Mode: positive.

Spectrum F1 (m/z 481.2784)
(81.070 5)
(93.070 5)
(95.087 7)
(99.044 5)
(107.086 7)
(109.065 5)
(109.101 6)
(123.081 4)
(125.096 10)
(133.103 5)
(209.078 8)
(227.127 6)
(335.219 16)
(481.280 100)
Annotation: Neutral losses: C6H10O4 to 335.219. Fragments with one fitting formula: 125.096 C8H13O+, 123.081 C8H11O+, 109.101 C8H13+, 109.065 C7H9O+, 107.086 C8H11+, 99.044 C5H7O2+, 93.070 C7H9+, 81.070 C6H9+. RT 284 s.

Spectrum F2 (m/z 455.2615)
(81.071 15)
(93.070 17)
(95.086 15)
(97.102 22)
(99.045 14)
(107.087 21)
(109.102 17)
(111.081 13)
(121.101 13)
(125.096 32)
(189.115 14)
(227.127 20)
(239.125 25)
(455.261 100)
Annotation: Ion formula probably C24H39O8+. A better scan would help confirm this. RT 285 s.
Peak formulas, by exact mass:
  93.070 C7H9+
  95.086 C7H11+
  97.102 C7H13+
  99.045 C5H7O2+
  109.102 C8H13+
  111.081 C7H11O+
  121.101 C9H13+
  125.096 C8H13O+
  227.127 C12H19O4+
  455.261 C24H39O8+ precursor

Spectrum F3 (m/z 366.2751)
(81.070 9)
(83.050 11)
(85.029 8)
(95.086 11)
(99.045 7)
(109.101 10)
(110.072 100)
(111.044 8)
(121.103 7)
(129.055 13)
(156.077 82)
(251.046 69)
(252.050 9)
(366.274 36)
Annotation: Ion formula probably C20H36N3O3+. RT 286 s.
Peak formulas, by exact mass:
  81.070 C6H9+
  83.050 C5H7O+
  85.029 C4H5O2+
  95.086 C7H11+
  99.045 C5H7O2+
  109.101 C8H13+
  110.072 C5H8N3+
  111.044 C6H7O2+
  129.055 C6H9O3+
  156.077 C6H10N3O2+
  366.274 C20H36N3O3+ precursor

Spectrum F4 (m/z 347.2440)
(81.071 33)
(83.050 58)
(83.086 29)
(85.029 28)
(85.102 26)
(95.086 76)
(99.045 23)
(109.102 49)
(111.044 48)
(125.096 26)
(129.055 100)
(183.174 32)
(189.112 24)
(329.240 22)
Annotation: Ion formula probably C18H35O6+. Another ion of the same compound would help confirm this. RT 287 s.
Peak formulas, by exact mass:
  83.050 C5H7O+
  83.086 C6H11+
  85.029 C4H5O2+
  85.102 C6H13+
  95.086 C7H11+
  99.045 C5H7O2+
  109.102 C8H13+
  111.044 C6H7O2+
  125.096 C8H13O+
  129.055 C6H9O3+
  183.174 C12H23O+ (loss of C6H12O5)
  189.112 C9H17O4+ (loss of C9H18O2)

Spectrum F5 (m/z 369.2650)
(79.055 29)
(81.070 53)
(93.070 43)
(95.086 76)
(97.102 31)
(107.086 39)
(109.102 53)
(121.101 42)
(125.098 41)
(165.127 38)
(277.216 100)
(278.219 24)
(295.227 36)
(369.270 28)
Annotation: Ranked ion formulas (unconfirmed): C22H33N4O+ 0.23. Fragments with one fitting formula: 121.101 C9H13+, 109.102 C8H13+, 107.086 C8H11+, 97.102 C7H13+, 95.086 C7H11+, 93.070 C7H9+, 81.070 C6H9+, 79.055 C6H7+. RT 288 s.

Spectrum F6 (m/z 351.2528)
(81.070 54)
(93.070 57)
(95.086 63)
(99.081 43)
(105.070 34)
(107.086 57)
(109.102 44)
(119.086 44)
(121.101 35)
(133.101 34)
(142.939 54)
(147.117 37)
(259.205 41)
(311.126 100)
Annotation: Fragments with one fitting formula: 147.117 C11H15+, 133.101 C10H13+, 121.101 C9H13+, 119.086 C9H11+, 109.102 C8H13+, 107.086 C8H11+, 105.070 C8H9+, 99.081 C6H11O+, 95.086 C7H11+, 93.070 C7H9+, 81.070 C6H9+. RT 291 s.

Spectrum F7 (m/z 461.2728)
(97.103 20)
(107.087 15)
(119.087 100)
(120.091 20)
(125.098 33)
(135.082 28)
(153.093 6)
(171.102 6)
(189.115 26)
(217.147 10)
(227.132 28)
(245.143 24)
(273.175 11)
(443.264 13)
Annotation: Neutral losses: H2O to 443.264. Fragments with one fitting formula: 171.102 C9H15O3+. RT 292 s.

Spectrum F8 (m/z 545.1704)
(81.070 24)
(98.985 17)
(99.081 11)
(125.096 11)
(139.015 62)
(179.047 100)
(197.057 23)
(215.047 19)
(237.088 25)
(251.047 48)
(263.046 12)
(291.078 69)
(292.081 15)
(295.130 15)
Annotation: Fragments with one fitting formula: 125.096 C8H13O+, 99.081 C6H11O+, 81.070 C6H9+. RT 294 s.

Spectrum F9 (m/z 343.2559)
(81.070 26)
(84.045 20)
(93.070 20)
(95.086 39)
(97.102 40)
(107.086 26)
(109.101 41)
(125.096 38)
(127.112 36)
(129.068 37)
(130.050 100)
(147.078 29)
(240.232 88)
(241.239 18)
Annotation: Fragments with one fitting formula: 130.050 C5H8NO3+, 127.112 C8H15O+, 125.096 C8H13O+, 109.101 C8H13+, 107.086 C8H11+, 97.102 C7H13+, 95.086 C7H11+, 93.070 C7H9+, 84.045 C4H6NO+, 81.070 C6H9+. RT 297 s.

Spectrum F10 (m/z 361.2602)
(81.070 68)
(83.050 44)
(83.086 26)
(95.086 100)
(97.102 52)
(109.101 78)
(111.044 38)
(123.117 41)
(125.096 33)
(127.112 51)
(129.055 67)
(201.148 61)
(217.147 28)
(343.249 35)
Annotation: Ion formula probably C19H37O6+. Another ion of the same compound would help confirm this. RT 297 s.
Peak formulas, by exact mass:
  81.070 C6H9+
  83.050 C5H7O+
  83.086 C6H11+
  95.086 C7H11+
  97.102 C7H13+
  109.101 C8H13+
  111.044 C6H7O2+
  123.117 C9H15+
  125.096 C8H13O+
  127.112 C8H15O+
  129.055 C6H9O3+
  201.148 C11H21O3+ (loss of C8H16O3)
  343.249 C19H35O5+ (loss of H2O)

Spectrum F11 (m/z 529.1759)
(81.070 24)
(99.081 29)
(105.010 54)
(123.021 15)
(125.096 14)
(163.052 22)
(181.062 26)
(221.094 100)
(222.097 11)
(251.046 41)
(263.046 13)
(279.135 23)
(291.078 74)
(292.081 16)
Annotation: Fragments with one fitting formula: 125.096 C8H13O+, 99.081 C6H11O+, 81.070 C6H9+. RT 298 s.

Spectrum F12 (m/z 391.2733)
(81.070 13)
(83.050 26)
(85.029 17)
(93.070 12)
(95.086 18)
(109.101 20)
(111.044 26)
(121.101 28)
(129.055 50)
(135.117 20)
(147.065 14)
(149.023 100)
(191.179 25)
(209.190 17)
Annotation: Fragments with one fitting formula: 135.117 C10H15+, 129.055 C6H9O3+, 121.101 C9H13+, 111.044 C6H7O2+, 109.101 C8H13+, 95.086 C7H11+, 93.070 C7H9+, 85.029 C4H5O2+, 83.050 C5H7O+, 81.070 C6H9+. RT 299 s.

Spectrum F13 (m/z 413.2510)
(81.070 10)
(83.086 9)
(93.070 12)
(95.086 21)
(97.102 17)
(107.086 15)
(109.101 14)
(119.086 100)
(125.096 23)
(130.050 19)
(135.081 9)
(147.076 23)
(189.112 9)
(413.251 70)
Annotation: Ranked ion formulas (unconfirmed): C18H33N6O5+ 0.15. Fragments with one fitting formula: 147.076 C5H11N2O3+, 135.081 C9H11O+, 130.050 C5H8NO3+, 125.096 C8H13O+, 119.086 C9H11+, 109.101 C8H13+, 107.086 C8H11+, 97.102 C7H13+, 95.086 C7H11+, 93.070 C7H9+, 83.086 C6H11+, 81.070 C6H9+. RT 299 s.

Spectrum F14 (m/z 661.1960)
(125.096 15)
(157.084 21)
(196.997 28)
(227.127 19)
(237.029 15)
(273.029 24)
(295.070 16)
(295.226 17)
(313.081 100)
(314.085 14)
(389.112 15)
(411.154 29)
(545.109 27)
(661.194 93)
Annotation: Fragments with one fitting formula: 125.096 C8H13O+. RT 304 s.

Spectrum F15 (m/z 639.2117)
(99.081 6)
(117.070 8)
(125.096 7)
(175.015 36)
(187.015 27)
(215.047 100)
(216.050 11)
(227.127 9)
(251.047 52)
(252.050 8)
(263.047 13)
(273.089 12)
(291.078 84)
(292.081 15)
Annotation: Fragments with one fitting formula: 125.096 C8H13O+, 117.070 C9H9+, 99.081 C6H11O+. RT 305 s.

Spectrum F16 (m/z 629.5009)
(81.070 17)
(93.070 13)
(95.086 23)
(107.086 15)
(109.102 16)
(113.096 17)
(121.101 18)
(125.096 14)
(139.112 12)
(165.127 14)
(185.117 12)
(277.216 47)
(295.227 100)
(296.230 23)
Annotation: Ranked ion formulas (unconfirmed): C37H65N4O4+ 0.10. Fragments with one fitting formula: 125.096 C8H13O+, 121.101 C9H13+, 113.096 C7H13O+, 109.102 C8H13+, 107.086 C8H11+, 95.086 C7H11+, 93.070 C7H9+, 81.070 C6H9+. RT 307 s.

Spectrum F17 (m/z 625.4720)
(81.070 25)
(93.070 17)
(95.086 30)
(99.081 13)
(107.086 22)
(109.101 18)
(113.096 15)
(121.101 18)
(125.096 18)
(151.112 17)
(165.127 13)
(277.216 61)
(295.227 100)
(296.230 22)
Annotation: Fragments with one fitting formula: 125.096 C8H13O+, 121.101 C9H13+, 113.096 C7H13O+, 109.101 C8H13+, 107.086 C8H11+, 99.081 C6H11O+, 95.086 C7H11+, 93.070 C7H9+, 81.070 C6H9+. RT 307 s.

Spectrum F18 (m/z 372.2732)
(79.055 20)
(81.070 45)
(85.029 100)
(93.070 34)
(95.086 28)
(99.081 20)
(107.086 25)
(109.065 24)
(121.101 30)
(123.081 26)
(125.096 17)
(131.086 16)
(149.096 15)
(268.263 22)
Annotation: Ion formula probably C20H38NO5+. RT 307 s.
Peak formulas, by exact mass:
  79.055 C6H7+
  81.070 C6H9+
  85.029 C4H5O2+
  93.070 C7H9+
  95.086 C7H11+
  99.081 C6H11O+
  107.086 C8H11+
  109.065 C7H9O+
  121.101 C9H13+
  123.081 C8H11O+
  125.096 C8H13O+
  131.086 C10H11+
  149.096 C10H13O+
  268.263 C17H34NO+ (loss of C3H4O4)

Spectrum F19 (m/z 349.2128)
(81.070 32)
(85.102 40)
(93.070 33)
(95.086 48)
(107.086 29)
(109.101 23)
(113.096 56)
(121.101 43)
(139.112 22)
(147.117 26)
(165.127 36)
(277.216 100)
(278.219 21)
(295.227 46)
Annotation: Ranked ion formulas (unconfirmed): C19H29N2O4+ 0.24. Fragments with one fitting formula: 147.117 C11H15+, 121.101 C9H13+, 113.096 C7H13O+, 109.101 C8H13+, 107.086 C8H11+, 95.086 C7H11+, 93.070 C7H9+, 85.102 C6H13+, 81.070 C6H9+. RT 309 s.

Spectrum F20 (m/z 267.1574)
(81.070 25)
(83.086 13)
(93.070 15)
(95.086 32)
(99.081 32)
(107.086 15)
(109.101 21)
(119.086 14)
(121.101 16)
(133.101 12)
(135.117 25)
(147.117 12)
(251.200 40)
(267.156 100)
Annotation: Ion formula C13H24NaO4+; adduct and structure open. Likely class: Fatty Acyls. Another ion of the same compound would help confirm this. RT 309 s.
Peak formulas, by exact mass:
  81.070 C6H9+ (loss of C7H15NaO4)
  83.086 C6H11+ (loss of C7H13NaO4)
  93.070 C7H9+ (loss of C6H15NaO4)
  95.086 C7H11+ (loss of C6H13NaO4)
  99.081 C6H11O+ (loss of C7H13NaO3)
  107.086 C8H11+ (loss of C5H13NaO4)
  109.101 C8H13+ (loss of C5H11NaO4)
  119.086 C9H11+ (loss of C4H13NaO4)
  121.101 C9H13+ (loss of C4H11NaO4)
  133.101 C10H13+ (loss of C3H11NaO4)
  135.117 C10H15+ (loss of C3H9NaO4)
  147.117 C11H15+ (loss of C2H9NaO4)
  267.156 C13H24NaO4+ precursor

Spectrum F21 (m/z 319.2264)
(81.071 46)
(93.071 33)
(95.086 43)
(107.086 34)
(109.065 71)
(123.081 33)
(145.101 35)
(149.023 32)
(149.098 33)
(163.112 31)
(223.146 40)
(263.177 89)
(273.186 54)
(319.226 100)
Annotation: Neutral losses: C2H6O to 273.186. Fragments with one fitting formula: 163.112 C11H15O+, 145.101 C11H13+, 123.081 C8H11O+, 109.065 C7H9O+, 107.086 C8H11+, 95.086 C7H11+, 81.071 C6H9+. RT 310 s.

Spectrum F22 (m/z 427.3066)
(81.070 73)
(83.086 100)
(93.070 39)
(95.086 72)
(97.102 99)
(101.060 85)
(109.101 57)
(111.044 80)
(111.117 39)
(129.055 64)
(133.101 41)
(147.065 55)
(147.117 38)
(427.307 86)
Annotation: Ion formula probably C24H43O6+. RT 311 s.
Possible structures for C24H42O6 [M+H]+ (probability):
  12-(5-carboxypentanoyloxy)octadec-9-enoic acid, CCCCCCC(CC=CCCCCCCCC(=O)O)OC(=O)CCCCC(=O)O 10%
  not listed 90%
Peak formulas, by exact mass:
  81.070 C6H9+
  83.086 C6H11+
  93.070 C7H9+
  95.086 C7H11+
  97.102 C7H13+
  101.060 C5H9O2+
  109.101 C8H13+
  111.044 C6H7O2+
  111.117 C8H15+
  129.055 C6H9O3+
  133.101 C10H13+
  147.065 C6H11O4+
  147.117 C11H15+
  427.307 C24H43O6+ precursor

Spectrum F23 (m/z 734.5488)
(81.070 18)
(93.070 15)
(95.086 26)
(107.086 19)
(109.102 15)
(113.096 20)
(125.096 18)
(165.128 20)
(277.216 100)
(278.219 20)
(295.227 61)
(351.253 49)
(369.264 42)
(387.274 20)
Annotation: Fragments with one fitting formula: 165.128 C11H17O+, 125.096 C8H13O+, 113.096 C7H13O+, 109.102 C8H13+, 107.086 C8H11+, 95.086 C7H11+, 93.070 C7H9+, 81.070 C6H9+. RT 312 s.

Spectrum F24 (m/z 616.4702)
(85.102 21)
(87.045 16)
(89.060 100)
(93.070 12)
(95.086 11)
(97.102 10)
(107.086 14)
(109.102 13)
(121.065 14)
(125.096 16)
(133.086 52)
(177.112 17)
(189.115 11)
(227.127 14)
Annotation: Fragments with one fitting formula: 133.086 C6H13O3+, 125.096 C8H13O+, 121.065 C8H9O+, 109.102 C8H13+, 107.086 C8H11+, 97.102 C7H13+, 95.086 C7H11+, 93.070 C7H9+, 89.060 C4H9O2+, 87.045 C4H7O2+, 85.102 C6H13+. RT 314 s.

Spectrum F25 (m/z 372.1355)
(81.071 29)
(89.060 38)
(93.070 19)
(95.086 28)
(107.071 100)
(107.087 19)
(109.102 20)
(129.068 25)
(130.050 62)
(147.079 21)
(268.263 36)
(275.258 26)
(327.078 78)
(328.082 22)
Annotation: Ranked ion formulas (unconfirmed): C19H19FN3O4+ 0.29. Neutral losses: C2H7N to 327.078. Fragments with one fitting formula: 130.050 C5H8NO3+, 109.102 C8H13+, 107.071 C4H11O3+, 95.086 C7H11+, 93.070 C7H9+, 89.060 C4H9O2+, 81.071 C6H9+. RT 315 s.

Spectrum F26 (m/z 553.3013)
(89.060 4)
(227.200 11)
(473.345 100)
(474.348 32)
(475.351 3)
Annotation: [M+Na]+ of C24H50O10S; a weak lead is CCCCCCCCCCCCOCCOCCOCCOCCOCCOCCOS(=O)(=O)O or something close to it. Likely class: Organic sulfuric acids and derivatives. RT 325 s.
Possible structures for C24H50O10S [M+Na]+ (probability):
  CCCCCCCCCCCCOCCOCCOCCOCCOCCOCCOS(=O)(=O)O 68%
  not listed 32%
Peak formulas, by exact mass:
  227.200 C14H27O2+
  473.345 C24H50NaO7+ (loss of SO3)

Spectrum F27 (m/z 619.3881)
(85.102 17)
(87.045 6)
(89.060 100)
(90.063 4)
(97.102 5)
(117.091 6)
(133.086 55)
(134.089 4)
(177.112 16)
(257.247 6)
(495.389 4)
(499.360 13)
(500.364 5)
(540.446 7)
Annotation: Fragments with one fitting formula: 117.091 C6H13O2+, 89.060 C4H9O2+, 87.045 C4H7O2+, 85.102 C6H13+. RT 326 s.

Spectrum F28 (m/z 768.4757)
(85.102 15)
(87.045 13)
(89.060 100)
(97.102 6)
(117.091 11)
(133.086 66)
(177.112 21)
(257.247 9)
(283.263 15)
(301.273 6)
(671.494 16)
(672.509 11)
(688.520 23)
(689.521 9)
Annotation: C34H74NO15S+; most likely C34H70O15S as [M+NH4]+. No structure assigned. RT 330 s.
Possible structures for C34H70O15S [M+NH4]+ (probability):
  CCCCCCCCCCCCOCCOCCOCCOCCOCCOCCOCCOCCOCCOCCOCCOS(=O)(=O)O 47%
  not listed 53%
Peak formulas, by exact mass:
  85.102 C6H13+
  87.045 C4H7O2+
  89.060 C4H9O2+
  97.102 C7H13+
  117.091 C6H13O2+
  133.086 C6H13O3+
  177.112 C8H17O4+
  257.247 C16H33O2+
  283.263 C18H35O2+
  301.273 C18H37O3+
  671.494 C34H71O12+ (loss of H3NO3S)

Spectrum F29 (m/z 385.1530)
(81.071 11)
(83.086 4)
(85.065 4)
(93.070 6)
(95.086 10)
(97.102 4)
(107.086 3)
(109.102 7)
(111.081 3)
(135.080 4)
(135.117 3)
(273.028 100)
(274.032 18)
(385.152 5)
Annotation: Fragments with one fitting formula: 109.102 C8H13+, 95.086 C7H11+, 93.070 C7H9+, 81.071 C6H9+. RT 338 s.

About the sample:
Listed for the study as a whole: Homo sapiens, environmental samples
Instrument: Orbitrap (Q-Exactive)
Preparation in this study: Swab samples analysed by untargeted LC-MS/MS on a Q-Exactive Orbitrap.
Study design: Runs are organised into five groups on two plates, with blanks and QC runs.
Material: swab
